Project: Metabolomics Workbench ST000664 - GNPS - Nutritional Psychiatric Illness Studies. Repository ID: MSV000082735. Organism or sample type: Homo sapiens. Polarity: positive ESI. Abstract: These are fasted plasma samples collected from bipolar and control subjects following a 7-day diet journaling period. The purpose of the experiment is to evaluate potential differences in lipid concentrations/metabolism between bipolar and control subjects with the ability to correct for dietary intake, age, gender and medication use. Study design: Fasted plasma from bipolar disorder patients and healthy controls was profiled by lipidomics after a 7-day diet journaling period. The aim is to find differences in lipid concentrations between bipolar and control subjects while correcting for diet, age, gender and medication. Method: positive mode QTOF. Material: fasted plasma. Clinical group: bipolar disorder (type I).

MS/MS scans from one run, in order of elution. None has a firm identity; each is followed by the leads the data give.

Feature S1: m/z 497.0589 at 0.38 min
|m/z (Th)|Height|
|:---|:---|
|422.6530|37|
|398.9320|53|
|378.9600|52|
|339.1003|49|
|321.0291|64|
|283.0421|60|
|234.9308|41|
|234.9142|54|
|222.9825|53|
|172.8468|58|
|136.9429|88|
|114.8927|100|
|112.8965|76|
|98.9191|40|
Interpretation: Likely inorganic or metal-containing ion. A better scan would help confirm this.

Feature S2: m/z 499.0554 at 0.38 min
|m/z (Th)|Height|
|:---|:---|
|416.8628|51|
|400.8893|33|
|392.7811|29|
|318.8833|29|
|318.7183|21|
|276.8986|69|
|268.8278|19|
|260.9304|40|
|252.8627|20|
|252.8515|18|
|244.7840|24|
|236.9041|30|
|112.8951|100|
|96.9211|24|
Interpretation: Likely inorganic or metal-containing ion.

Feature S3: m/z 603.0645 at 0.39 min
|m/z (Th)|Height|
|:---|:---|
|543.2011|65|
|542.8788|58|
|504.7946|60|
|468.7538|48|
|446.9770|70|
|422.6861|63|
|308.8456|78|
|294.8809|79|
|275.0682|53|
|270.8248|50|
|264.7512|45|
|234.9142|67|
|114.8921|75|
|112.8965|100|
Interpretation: Likely inorganic or metal-containing ion. A better scan would help confirm this.

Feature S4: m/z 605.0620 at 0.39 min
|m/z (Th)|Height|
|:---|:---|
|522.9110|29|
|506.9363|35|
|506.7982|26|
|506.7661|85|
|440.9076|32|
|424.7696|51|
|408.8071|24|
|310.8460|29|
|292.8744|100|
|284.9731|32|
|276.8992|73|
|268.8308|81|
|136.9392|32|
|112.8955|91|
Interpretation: Likely inorganic or metal-containing ion.

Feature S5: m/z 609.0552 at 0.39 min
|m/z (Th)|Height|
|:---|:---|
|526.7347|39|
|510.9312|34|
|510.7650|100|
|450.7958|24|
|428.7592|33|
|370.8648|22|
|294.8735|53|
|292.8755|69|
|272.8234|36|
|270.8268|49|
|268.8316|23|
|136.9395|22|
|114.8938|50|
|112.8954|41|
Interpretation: Likely inorganic or metal-containing ion.

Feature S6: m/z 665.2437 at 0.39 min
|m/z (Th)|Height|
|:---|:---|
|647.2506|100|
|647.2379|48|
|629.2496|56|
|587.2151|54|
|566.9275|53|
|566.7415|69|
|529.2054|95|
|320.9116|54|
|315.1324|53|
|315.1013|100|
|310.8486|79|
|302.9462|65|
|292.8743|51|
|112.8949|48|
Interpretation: Tentative composition C30H42NaO15+. A better scan would help confirm this.

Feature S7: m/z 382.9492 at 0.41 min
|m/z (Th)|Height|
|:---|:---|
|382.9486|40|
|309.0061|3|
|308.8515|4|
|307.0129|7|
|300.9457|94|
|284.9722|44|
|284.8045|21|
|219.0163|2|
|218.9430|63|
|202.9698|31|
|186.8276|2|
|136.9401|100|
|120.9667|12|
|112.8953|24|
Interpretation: Likely inorganic or metal-containing ion.

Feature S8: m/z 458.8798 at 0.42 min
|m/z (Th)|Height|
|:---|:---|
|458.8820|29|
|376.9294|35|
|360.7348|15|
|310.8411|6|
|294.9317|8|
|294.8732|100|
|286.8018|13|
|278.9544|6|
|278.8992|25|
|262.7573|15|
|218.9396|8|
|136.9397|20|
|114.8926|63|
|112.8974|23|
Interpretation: Likely inorganic or metal-containing ion.

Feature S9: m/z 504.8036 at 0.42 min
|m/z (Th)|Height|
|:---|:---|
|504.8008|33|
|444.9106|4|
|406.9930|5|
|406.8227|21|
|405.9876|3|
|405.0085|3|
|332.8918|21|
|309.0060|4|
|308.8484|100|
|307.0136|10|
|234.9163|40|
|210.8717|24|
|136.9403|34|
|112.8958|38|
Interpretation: Likely inorganic or metal-containing ion.

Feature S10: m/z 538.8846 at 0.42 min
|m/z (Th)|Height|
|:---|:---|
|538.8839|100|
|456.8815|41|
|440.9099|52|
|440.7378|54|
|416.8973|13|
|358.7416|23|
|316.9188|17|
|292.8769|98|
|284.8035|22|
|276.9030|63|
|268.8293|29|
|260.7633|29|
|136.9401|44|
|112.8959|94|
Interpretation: Likely inorganic or metal-containing ion.

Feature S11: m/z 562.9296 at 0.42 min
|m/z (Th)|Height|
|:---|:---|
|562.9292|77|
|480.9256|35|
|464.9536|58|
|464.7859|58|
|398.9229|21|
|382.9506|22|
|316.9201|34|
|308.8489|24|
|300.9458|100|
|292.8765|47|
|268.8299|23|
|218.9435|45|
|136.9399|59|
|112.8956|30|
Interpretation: Likely inorganic or metal-containing ion.

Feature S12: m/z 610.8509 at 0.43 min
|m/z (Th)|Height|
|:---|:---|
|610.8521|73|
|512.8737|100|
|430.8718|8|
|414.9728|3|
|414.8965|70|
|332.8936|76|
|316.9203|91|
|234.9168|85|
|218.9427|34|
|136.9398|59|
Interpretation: Likely inorganic or metal-containing ion.

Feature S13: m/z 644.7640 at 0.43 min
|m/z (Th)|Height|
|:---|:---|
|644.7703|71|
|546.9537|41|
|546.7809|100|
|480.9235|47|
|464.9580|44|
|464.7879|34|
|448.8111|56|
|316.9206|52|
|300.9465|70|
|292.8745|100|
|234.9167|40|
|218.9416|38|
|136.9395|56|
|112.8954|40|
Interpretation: Likely inorganic or metal-containing ion.

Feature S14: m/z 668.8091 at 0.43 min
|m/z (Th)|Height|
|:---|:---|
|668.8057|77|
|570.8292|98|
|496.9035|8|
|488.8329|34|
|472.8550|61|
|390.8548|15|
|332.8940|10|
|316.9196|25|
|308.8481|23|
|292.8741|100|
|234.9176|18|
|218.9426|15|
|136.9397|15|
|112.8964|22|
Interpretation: Likely inorganic or metal-containing ion.

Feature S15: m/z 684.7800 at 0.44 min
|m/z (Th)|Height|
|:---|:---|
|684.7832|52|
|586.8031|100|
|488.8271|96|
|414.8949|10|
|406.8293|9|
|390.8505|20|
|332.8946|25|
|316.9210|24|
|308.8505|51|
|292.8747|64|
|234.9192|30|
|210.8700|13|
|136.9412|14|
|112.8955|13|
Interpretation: Likely inorganic or metal-containing ion.

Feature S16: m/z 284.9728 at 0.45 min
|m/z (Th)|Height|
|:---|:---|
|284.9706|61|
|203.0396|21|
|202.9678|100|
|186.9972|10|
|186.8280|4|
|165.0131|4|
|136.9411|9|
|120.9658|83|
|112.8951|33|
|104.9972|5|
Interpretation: Likely inorganic or metal-containing ion.

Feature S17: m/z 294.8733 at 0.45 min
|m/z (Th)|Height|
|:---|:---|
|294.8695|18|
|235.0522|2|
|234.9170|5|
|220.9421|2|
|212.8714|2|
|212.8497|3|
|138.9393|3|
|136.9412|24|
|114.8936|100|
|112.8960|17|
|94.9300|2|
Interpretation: Likely inorganic or metal-containing ion.

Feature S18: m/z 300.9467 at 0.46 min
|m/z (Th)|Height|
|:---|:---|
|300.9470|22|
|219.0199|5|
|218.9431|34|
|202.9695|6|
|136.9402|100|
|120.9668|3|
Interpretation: Likely inorganic or metal-containing ion.

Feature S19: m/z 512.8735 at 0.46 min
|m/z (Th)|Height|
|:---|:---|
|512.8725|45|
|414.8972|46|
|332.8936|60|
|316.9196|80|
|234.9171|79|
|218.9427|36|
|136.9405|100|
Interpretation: Likely inorganic or metal-containing ion.

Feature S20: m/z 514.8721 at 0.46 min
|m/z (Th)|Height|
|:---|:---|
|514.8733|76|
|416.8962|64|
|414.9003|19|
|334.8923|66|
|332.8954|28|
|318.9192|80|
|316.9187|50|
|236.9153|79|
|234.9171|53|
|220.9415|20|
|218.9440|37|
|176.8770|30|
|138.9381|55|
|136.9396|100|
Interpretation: Likely inorganic or metal-containing ion.

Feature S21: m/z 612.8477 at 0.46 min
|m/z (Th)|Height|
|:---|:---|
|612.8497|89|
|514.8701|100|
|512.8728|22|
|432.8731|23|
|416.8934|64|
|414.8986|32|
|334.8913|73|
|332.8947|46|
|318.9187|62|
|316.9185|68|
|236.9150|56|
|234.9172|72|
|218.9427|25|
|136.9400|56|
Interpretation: Likely inorganic or metal-containing ion.

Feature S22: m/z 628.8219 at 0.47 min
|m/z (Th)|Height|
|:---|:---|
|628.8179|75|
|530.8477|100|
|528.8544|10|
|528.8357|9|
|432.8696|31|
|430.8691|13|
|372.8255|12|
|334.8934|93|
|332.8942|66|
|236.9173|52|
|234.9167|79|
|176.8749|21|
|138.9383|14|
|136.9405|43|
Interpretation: Likely inorganic or metal-containing ion.

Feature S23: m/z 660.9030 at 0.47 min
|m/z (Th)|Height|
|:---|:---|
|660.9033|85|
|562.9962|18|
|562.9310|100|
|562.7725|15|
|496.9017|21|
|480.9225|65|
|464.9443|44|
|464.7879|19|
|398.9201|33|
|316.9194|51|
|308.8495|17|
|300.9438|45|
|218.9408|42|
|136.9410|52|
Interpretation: Likely inorganic or metal-containing ion.

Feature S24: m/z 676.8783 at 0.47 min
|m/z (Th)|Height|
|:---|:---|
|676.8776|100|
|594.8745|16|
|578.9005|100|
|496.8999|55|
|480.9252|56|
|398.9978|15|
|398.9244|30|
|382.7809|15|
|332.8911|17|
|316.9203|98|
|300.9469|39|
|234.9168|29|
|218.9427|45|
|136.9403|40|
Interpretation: Likely inorganic or metal-containing ion.

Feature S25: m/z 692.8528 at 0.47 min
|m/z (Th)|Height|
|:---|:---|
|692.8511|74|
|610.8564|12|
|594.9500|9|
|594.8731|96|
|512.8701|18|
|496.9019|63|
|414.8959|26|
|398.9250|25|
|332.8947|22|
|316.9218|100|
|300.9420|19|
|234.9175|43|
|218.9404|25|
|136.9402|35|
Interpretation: Likely inorganic or metal-containing ion.

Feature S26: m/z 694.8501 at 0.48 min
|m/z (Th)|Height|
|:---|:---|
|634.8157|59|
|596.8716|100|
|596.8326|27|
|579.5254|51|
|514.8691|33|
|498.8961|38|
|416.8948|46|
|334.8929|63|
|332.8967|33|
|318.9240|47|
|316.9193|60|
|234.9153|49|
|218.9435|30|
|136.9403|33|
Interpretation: Likely inorganic or metal-containing ion. A better scan would help confirm this.

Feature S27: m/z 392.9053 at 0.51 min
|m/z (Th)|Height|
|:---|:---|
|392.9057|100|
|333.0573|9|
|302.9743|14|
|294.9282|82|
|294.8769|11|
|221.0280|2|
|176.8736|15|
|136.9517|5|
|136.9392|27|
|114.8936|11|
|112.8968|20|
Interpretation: Likely inorganic or metal-containing ion.

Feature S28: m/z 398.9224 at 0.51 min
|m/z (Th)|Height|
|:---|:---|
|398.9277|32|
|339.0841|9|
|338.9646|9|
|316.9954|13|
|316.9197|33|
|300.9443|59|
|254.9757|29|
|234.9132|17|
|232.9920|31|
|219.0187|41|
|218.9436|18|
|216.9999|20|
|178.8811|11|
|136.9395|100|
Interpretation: Likely inorganic or metal-containing ion.

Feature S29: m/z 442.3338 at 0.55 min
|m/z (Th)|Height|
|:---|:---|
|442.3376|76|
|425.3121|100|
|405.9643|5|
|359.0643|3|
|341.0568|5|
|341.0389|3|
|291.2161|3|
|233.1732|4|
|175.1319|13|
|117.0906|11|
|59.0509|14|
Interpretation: Ranked ion formulas (unconfirmed): C25H48NO3S+, score 0.20.
